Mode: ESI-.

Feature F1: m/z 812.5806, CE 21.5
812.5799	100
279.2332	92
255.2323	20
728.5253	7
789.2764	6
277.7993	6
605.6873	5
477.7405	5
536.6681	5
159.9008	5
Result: Best ion formula, uncertain: C45H83NO9P-. RT = 15.3 min.
Annotated peaks: 255.2323 C16H31O2- | 279.2332 C18H31O2- | 728.5253 C40H75NO8P- (loss of C5H8O) | 812.5799 precursor
Candidates for C45H84NO9P [M-H]-, with the chance of each: CCCCCC=CCC=CCCCCCCCC(=O)OC(COC(=O)CCCCCCCCCCCCCCC)COP(=O)(O)OCCNC(=O)CCCCC, p=0.10 | CCCCCCC=CC=CCCCCCCCC(=O)OCC(COP(=O)(O)OCCNC(=O)CCCCC)OC(=O)CCCCCCCCCCCCCCC, p=0.10 | other, p=0.80

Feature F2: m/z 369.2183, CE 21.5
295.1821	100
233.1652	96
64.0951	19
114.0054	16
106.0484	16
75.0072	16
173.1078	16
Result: Best ion formula, uncertain: C22H29N2O3-. A better scan would help confirm this. RT = 15.4 min.
Annotated peaks: 173.1078 C11H13N2- | 233.1652 C14H21N2O- | 295.1821 C19H23N2O- (loss of C3H6O2)

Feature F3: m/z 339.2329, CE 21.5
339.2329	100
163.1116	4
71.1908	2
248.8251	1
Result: Likely 2,2`-Methylenebis(6-tert-butyl-p-cresol), Cc1cc(Cc2cc(C)cc(C(C)(C)C)c2O)c(O)c(C(C)(C)C)c1 (C23H32O2, [M-H]-). RT = 15.4 min

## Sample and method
Source: Solanum lycopersicum
Instrument: Thermo Q Exactive Plus Orbitrap
Method: C30 reversed phase, negative mode
Material: roots
Treatment: control (no waterlogging)
Strain: Moneymaker
Extract: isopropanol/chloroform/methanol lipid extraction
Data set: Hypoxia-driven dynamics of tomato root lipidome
